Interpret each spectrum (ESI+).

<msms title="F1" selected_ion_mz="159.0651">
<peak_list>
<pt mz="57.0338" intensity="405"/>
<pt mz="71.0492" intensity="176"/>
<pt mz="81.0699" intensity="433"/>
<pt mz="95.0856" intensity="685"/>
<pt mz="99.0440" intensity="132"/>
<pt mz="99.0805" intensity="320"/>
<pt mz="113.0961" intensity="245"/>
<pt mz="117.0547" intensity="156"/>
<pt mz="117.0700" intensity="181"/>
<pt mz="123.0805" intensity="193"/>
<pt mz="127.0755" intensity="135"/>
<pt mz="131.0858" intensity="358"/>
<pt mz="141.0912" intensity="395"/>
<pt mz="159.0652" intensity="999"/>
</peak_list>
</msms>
Main product ions: 81.0699 C6H9+, 71.0492 C4H7O+, 57.0338 C3H5O+. Composition C7H11O4+; not identified further. May be an in-source fragment. Confidence 0.99. Retention time: 1251 s.

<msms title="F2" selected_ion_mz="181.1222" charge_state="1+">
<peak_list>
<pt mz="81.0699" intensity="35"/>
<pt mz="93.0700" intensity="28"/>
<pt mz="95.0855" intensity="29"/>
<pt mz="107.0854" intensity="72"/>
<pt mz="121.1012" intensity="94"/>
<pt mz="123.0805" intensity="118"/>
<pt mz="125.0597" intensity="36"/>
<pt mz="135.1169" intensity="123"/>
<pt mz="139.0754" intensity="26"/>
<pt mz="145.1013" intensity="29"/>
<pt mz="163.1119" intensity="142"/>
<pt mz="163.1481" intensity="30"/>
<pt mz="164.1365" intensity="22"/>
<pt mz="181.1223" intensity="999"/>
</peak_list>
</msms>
Fragments: 163.1119 C11H15O+, 135.1169 C10H15+, 123.0805 C8H11O+. [M+H]+ of C11H16O2, probably Dihydroactinidiolide, CC1(C)CCCC2(C)OC(=O)C=C12. Likely class: Benzofurans. Confidence 0.81. Retention time: 1251 s.
Ranked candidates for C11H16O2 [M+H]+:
- 0.81 Dihydroactinidiolide, CC1(C)CCCC2(C)OC(=O)C=C12
- 0.19 none of these

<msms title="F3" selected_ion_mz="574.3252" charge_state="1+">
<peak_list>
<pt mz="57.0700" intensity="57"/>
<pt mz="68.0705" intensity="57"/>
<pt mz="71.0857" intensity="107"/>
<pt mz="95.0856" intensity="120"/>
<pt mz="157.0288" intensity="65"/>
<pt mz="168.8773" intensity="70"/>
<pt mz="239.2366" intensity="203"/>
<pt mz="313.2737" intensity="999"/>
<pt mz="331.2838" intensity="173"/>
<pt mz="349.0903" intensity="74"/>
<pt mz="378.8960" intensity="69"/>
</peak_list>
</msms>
Main product ions: 331.2838 C19H39O4+, 313.2737 C19H37O3+, 239.2366 C16H31O+, 95.0856 C7H11+. A weak lead: SQMG 16:0, C25H48O11S, [M+NH4]+. Confidence 0.56. Retention time: 1254 s.

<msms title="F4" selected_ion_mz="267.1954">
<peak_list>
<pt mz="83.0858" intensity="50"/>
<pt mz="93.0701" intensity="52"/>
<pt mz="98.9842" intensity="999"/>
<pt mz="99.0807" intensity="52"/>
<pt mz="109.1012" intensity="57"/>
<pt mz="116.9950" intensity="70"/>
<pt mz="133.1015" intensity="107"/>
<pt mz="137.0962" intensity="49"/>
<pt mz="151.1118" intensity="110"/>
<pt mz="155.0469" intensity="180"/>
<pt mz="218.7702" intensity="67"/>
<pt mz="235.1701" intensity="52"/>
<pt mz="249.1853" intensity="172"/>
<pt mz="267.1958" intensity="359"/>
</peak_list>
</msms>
Peaks explained: 249.1853 C16H25O2+, 151.1118 C10H15O+, 133.1015 C10H13+, 109.1012 C8H13+. Composition C16H27O3+; not identified further. Some main peaks are unassigned, so the spectrum may be mixed. Retention time: 1255 s.

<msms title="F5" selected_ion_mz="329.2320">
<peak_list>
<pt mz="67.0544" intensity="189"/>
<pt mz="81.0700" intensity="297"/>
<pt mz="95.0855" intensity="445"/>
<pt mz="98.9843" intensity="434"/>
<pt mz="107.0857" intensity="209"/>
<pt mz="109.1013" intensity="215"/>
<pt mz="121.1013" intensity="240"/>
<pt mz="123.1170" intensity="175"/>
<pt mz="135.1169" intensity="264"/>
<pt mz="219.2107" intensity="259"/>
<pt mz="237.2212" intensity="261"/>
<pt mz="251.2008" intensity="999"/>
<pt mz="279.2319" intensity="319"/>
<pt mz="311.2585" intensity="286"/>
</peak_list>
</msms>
Ion formula probably C18H33O5+. This scan alone may not settle the call. Confidence 0.88. Retention time: 1260 s.

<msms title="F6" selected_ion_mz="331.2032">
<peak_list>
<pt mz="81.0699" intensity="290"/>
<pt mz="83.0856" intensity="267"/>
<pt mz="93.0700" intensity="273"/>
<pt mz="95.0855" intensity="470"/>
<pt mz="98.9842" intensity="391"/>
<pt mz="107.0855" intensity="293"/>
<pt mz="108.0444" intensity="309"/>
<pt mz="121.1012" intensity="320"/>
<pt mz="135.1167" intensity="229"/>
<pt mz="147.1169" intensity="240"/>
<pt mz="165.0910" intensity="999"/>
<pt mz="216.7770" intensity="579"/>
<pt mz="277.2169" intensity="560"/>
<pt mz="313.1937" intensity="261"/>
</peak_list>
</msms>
Neutral losses: H2O to 313.1937. Low-mass fragments fit 147.1169 C11H15+, 135.1167 C10H15+, 108.0444 C6H6NO+, 107.0855 C8H11+, 95.0855 C7H11+, 93.0700 C7H9+, 83.0856 C6H11+, 81.0699 C6H9+. Retention time: 1262 s.

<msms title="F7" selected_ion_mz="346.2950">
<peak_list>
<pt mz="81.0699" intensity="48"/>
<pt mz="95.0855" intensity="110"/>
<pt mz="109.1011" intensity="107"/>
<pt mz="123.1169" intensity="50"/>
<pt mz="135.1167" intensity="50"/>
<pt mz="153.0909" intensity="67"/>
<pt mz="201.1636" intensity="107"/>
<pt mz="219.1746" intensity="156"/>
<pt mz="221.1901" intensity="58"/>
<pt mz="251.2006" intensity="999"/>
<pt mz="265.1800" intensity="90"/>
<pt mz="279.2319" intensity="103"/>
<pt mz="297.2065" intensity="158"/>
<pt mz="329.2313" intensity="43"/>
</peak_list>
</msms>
Fragments: 251.2006 C16H27O2+, 95.0855 C7H11+. Ion C19H40NO4+, likely [M+NH4]+ of C19H36O4; structure open. Confidence 0.81. Retention time: 1263 s.

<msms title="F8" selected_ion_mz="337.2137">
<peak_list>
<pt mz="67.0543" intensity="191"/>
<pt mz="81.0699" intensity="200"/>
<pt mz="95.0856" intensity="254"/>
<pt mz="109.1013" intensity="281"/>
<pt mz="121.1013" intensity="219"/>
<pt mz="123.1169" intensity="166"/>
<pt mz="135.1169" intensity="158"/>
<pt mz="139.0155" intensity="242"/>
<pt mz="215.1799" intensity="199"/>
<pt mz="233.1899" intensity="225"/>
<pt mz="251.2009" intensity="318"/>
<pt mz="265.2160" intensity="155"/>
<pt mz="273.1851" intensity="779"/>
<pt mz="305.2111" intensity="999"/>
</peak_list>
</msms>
Low-mass fragments fit 135.1169 C10H15+, 123.1169 C9H15+, 109.1013 C8H13+, 95.0856 C7H11+, 81.0699 C6H9+, 67.0543 C5H7+. Retention time: 1264 s.

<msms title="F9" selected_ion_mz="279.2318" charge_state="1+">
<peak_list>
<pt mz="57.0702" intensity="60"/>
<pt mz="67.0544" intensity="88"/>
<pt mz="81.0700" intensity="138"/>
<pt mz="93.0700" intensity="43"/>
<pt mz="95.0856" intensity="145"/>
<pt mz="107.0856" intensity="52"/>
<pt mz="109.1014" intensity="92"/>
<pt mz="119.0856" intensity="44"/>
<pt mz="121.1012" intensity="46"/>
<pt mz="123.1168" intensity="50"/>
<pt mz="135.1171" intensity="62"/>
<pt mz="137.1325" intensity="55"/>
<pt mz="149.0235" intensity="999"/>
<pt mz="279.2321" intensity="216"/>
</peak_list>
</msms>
Fragment formulas: 109.1014 C8H13+, 95.0856 C7H11+, 81.0700 C6H9+, 67.0544 C5H7+. Composition C18H31O2+; not identified further. Some main peaks are unassigned, so the spectrum may be mixed. Retention time: 1265 s.

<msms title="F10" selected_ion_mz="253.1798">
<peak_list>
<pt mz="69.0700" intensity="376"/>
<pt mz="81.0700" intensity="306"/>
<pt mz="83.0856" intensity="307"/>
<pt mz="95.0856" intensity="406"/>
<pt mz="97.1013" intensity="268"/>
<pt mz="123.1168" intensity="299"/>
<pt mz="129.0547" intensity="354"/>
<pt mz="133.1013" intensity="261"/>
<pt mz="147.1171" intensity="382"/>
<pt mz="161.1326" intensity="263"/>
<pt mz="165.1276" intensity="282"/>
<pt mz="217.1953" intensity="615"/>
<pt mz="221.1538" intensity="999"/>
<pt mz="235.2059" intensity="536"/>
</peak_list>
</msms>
Ion C15H25O3+, likely [M+H]+ of C15H24O3; structure open. Confidence 0.85. Retention time: 1268 s.

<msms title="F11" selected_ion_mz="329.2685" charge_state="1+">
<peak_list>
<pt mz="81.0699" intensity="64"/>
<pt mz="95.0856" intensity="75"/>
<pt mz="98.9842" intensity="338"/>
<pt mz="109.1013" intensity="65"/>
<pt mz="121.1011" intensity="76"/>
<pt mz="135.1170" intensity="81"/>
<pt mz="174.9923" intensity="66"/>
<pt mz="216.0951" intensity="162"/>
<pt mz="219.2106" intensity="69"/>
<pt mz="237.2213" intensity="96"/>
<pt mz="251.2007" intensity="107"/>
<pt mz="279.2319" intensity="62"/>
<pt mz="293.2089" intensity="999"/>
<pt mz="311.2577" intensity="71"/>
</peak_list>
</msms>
Fragment formulas: 311.2577 C19H35O3+, 251.2007 C16H27O2+, 237.2213 C16H29O+, 219.2106 C16H27+, 135.1170 C10H15+, 95.0856 C7H11+. Ion formula probably C19H37O4+. Some main peaks are unassigned, so the spectrum may be mixed. Retention time: 1269 s.

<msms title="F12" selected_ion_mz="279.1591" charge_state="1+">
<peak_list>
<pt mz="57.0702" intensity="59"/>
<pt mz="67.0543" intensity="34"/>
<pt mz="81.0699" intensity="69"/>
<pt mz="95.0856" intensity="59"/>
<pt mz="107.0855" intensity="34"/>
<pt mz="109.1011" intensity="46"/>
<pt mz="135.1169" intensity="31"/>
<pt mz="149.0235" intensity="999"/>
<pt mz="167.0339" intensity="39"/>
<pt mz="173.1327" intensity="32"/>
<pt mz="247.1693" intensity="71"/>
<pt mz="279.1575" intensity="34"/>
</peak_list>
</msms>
Peaks explained: 149.0235 C8H5O3+, 109.1011 C8H13+, 95.0856 C7H11+, 81.0699 C6H9+, 57.0702 C4H9+. Ion C16H23O4+, likely [M+H]+ of C16H22O4; structure open. Confidence 1.00. Retention time: 1270 s.
Ranked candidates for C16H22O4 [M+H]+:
- 0.30 Dibutyl phthalate, CCCCOC(=O)c1ccccc1C(=O)OCCCC
- 0.07 Diisobutyl phthalate, CC(C)COC(=O)c1ccccc1C(=O)OCC(C)C
- 0.04 Dibutyl terephthalate, CCCCOC(=O)c1ccc(C(=O)OCCCC)cc1
- 0.59 none of these

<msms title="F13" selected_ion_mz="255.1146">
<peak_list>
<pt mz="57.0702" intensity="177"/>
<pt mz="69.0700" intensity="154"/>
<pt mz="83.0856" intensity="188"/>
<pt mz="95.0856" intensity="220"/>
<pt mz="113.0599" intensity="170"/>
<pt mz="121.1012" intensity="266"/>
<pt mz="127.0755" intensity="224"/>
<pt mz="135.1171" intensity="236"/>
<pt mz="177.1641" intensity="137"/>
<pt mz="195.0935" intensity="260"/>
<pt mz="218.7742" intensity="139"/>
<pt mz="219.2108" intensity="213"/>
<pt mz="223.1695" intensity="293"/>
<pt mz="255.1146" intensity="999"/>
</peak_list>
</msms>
Neutral losses: C2H4O2 to 195.0935. Low-mass fragments fit 135.1171 C10H15+, 127.0755 C7H11O2+, 113.0599 C6H9O2+, 95.0856 C7H11+, 83.0856 C6H11+, 69.0700 C5H9+, 57.0702 C4H9+. Retention time: 1270 s.

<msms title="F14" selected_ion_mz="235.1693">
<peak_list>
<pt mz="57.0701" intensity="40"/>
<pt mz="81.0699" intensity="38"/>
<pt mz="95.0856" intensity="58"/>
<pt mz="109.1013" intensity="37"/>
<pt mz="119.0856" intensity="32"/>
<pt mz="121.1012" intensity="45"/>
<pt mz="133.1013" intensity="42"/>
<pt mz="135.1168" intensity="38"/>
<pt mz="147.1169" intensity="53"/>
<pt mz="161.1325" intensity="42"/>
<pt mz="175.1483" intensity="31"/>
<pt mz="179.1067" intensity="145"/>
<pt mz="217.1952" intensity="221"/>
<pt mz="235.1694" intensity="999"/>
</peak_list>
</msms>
Peaks explained: 179.1067 C11H15O2+, 147.1169 C11H15+, 95.0856 C7H11+. Ion C15H23O2+, likely [M+H]+ of C15H22O2; structure open. Confidence 0.95. Retention time: 1270 s.
Ranked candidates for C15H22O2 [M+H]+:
- 0.22 3,5-Ditert-butyl-4-hydroxybenzaldehyde, CC(C)(C)c1cc(C=O)cc(C(C)(C)C)c1O
- 0.13 3,5-Di-tert-butylsalicylaldehyde, CC(C)(C)c1cc(C=O)c(O)c(C(C)(C)C)c1
- 0.04 3,5-Di-tert-butylbenzoic acid, CC(C)(C)c1cc(C(=O)O)cc(C(C)(C)C)c1
- 0.61 none of these

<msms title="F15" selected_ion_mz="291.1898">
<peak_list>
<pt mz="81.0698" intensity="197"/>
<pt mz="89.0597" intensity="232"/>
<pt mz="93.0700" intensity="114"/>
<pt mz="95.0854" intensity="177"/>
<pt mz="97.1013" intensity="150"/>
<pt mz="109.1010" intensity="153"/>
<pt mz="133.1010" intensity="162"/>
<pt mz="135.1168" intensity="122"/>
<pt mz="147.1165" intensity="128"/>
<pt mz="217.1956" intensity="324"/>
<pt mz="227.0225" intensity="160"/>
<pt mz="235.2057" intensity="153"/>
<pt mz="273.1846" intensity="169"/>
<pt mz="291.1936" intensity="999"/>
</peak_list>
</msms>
Low-mass fragments fit 147.1165 C11H15+, 135.1168 C10H15+, 133.1010 C10H13+, 109.1010 C8H13+, 97.1013 C7H13+, 95.0854 C7H11+, 89.0597 C4H9O2+, 81.0698 C6H9+. Retention time: 1270 s.

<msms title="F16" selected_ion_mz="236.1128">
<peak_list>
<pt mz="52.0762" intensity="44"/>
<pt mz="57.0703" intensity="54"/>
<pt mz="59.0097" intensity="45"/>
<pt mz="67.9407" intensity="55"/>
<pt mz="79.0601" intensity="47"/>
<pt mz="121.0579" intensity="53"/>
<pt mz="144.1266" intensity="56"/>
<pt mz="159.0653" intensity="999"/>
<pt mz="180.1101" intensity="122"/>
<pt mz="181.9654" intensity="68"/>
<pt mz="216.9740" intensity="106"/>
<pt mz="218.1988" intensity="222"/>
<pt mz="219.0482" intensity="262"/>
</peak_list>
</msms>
[M+NH4]+ of C9H14O6, probably triacetin, CC(=O)OCC(COC(C)=O)OC(C)=O. This scan alone may not settle the call. Confidence 0.74. Retention time: 1271 s.
Ranked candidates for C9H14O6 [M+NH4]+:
- 0.74 triacetin, CC(=O)OCC(COC(C)=O)OC(C)=O
- 0.07 1,1-diacetyloxypropan-2-yl acetate, CC(=O)OC(C)C(OC(C)=O)OC(C)=O
- 0.19 none of these

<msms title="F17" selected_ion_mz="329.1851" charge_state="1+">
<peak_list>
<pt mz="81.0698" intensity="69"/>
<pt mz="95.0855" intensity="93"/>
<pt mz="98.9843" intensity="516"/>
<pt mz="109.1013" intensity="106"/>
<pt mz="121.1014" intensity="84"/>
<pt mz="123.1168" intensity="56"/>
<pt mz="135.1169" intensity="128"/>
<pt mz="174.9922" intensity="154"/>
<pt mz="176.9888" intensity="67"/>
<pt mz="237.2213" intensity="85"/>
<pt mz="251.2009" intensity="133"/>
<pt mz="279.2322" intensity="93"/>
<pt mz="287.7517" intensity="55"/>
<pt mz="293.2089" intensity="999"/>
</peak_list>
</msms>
Neutral losses: HCl to 293.2089. Low-mass fragments fit 135.1169 C10H15+, 123.1168 C9H15+, 109.1013 C8H13+, 95.0855 C7H11+, 81.0698 C6H9+. Retention time: 1271 s.

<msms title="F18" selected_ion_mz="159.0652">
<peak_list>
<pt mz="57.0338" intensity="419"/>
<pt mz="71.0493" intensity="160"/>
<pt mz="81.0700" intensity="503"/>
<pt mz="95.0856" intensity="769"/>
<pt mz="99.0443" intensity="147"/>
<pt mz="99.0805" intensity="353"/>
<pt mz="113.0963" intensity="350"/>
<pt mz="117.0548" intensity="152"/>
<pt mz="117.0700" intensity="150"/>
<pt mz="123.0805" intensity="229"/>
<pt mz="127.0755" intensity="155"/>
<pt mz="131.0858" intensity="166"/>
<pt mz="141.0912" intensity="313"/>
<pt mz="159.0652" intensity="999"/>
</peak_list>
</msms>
Peaks explained: 117.0548 C5H9O3+, 99.0443 C5H7O2+, 81.0700 C6H9+, 71.0493 C4H7O+, 57.0338 C3H5O+. Ion C7H11O4+, likely [M+H]+ of C7H10O4; structure open. Retention time: 1272 s.

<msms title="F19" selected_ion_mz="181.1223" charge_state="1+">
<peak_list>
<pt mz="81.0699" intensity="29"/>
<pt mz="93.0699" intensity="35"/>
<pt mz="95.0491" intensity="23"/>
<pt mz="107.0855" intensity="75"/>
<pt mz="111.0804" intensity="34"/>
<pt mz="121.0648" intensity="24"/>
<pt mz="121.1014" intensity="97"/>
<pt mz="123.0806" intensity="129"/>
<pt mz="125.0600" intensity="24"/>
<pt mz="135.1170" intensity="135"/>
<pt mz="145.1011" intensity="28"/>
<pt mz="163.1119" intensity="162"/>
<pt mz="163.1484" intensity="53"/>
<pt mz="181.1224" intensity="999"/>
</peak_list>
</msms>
Fragments: 163.1119 C11H15O+, 135.1170 C10H15+, 123.0806 C8H11O+. [M+H]+ of C11H16O2, probably Dihydroactinidiolide, CC1(C)CCCC2(C)OC(=O)C=C12. Confidence 0.80. Retention time: 1273 s.
Ranked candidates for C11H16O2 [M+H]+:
- 0.80 Dihydroactinidiolide, CC1(C)CCCC2(C)OC(=O)C=C12
- 0.20 none of these

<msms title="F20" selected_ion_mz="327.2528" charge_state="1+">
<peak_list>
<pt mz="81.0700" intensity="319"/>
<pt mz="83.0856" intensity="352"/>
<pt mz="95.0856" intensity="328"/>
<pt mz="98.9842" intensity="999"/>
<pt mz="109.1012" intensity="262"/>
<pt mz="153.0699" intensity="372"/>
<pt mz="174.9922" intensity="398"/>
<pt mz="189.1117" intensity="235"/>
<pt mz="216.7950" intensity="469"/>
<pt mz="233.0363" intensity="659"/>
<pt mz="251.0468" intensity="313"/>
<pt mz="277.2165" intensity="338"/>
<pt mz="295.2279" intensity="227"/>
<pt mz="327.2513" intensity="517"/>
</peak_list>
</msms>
Ion formula probably C19H35O4+. Confidence 0.87. Retention time: 1275 s.

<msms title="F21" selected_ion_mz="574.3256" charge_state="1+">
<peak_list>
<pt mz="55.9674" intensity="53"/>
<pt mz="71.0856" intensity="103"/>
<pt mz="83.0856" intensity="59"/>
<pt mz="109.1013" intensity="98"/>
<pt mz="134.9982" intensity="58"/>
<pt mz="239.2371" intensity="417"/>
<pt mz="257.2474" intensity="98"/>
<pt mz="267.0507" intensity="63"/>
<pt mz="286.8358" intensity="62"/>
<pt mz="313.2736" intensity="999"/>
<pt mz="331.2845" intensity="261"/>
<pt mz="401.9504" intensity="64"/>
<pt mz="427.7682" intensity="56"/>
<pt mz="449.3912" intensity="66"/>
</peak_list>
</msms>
Peaks explained: 313.2736 C19H37O3+, 239.2371 C16H31O+. A weak lead: SQMG 16:0, C25H48O11S, [M+NH4]+. Confidence 0.56. Retention time: 1276 s.

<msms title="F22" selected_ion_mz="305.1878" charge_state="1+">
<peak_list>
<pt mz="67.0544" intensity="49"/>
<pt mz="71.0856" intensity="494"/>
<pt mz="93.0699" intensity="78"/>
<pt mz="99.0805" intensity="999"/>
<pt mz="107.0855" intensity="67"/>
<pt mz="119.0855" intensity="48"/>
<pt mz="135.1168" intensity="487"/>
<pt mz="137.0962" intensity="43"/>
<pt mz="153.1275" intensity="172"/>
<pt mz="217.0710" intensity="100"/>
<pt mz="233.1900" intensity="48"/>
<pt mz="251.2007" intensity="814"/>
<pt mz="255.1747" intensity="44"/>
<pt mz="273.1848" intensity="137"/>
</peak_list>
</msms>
Ion formula probably C17H30KO2+. This ion alone may not settle the call. Confidence 0.59. Retention time: 1278 s.

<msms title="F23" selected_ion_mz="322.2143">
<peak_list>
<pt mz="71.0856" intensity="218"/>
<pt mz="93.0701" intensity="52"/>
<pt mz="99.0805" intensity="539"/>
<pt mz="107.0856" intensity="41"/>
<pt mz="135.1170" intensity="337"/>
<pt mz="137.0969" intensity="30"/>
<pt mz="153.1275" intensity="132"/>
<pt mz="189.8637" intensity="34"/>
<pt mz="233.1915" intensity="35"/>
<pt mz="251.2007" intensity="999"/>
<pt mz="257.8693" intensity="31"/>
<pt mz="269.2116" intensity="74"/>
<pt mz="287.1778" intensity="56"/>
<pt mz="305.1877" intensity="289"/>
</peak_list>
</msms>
Candidate ion formulas, none certain: C15H33NO4P+ (77% of fragment height). Under C15H33NO4P+: fragments: 305.1877 C15H30O4P+, 135.1170 C10H15+, 99.0805 C6H11O+. Neutral losses: NH3 to 305.1877. Retention time: 1278 s.

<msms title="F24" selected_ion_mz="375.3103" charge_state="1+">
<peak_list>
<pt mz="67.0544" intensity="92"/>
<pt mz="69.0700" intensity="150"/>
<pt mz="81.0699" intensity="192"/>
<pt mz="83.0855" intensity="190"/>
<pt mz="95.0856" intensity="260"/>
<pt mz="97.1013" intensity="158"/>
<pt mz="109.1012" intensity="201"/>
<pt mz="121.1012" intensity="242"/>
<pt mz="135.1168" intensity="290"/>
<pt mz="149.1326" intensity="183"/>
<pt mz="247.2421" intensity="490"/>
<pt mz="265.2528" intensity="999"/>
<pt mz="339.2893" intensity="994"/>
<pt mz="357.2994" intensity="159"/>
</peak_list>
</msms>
Assigned ions: 339.2893 C21H39O3+, 265.2528 C18H33O+, 247.2421 C18H31+, 135.1168 C10H15+. Probably MG 18:0;O, C21H42O5, as [M+H]+. Confidence 0.87. Retention time: 1279 s.

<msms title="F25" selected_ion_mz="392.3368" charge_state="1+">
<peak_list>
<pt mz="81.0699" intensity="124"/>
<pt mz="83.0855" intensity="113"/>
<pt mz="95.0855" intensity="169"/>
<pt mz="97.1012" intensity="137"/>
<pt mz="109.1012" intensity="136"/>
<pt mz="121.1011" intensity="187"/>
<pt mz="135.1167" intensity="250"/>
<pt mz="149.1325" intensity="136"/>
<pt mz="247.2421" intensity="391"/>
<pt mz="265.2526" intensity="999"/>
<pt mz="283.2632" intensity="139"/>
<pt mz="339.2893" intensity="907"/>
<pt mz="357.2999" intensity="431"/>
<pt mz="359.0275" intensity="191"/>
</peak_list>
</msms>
Main product ions: 357.2999 C21H41O4+, 339.2893 C21H39O3+, 265.2526 C18H33O+, 247.2421 C18H31+, 135.1167 C10H15+, 95.0855 C7H11+. Probably MG 18:0;O, C21H42O5, as [M+NH4]+. Confidence 0.85. Retention time: 1280 s.

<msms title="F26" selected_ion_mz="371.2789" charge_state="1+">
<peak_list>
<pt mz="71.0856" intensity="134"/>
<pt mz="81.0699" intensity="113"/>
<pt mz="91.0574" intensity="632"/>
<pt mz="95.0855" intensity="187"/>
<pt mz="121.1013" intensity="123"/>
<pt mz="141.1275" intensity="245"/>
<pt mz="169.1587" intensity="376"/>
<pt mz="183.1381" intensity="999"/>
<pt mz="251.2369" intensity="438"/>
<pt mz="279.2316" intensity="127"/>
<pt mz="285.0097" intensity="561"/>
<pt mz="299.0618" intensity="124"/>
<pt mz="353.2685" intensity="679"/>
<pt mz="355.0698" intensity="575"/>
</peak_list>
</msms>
Fragment formulas: 353.2685 C21H37O4+, 251.2369 C17H31O+, 183.1381 C11H19O2+. Probably MG 18:2;O, C21H38O5, as [M+H]+. Confidence 0.71. Retention time: 1280 s.

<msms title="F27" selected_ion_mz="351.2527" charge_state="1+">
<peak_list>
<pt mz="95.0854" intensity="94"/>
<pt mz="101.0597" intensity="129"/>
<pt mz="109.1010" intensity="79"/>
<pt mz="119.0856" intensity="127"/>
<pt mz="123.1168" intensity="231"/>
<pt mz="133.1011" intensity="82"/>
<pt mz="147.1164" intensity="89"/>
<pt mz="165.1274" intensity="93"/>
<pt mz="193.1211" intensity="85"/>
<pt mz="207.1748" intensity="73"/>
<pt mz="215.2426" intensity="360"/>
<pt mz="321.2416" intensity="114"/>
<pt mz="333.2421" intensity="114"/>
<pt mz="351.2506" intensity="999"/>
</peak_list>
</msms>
Neutral losses: H2O to 333.2421, CH2O to 321.2416. Low-mass fragments fit 165.1274 C11H17O+, 133.1011 C10H13+, 123.1168 C9H15+, 119.0856 C9H11+, 109.1010 C8H13+, 101.0597 C5H9O2+, 95.0854 C7H11+. Retention time: 1281 s.

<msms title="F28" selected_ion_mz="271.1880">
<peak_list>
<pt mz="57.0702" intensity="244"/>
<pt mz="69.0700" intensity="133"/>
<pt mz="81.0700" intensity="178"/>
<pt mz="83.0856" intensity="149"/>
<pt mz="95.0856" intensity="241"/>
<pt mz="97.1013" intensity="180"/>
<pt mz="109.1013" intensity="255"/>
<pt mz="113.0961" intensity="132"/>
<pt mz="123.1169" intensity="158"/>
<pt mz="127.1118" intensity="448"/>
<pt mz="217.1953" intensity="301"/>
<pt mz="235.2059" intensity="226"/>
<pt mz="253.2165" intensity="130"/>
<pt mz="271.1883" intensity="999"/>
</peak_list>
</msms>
Low-mass fragments fit 69.0700 C5H9+, 57.0702 C4H9+. Retention time: 1286 s.

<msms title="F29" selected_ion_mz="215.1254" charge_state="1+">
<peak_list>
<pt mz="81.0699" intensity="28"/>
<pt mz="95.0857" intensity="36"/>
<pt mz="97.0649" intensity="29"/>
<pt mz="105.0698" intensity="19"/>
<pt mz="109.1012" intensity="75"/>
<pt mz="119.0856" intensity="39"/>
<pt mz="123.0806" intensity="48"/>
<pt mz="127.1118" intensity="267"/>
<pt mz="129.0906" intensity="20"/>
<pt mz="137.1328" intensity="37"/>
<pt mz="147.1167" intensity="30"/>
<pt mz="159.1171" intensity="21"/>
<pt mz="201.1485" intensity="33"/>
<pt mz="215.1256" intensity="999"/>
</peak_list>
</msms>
Low-mass fragments fit 129.0906 C7H13O2+. Retention time: 1286 s.

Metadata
Source given for the study: environmental samples
Preparation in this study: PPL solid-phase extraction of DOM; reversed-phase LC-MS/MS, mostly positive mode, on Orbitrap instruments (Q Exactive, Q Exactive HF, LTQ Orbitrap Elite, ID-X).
Material: algae extract
Method: laboratory 24
Extract: PPL solid-phase extraction
Data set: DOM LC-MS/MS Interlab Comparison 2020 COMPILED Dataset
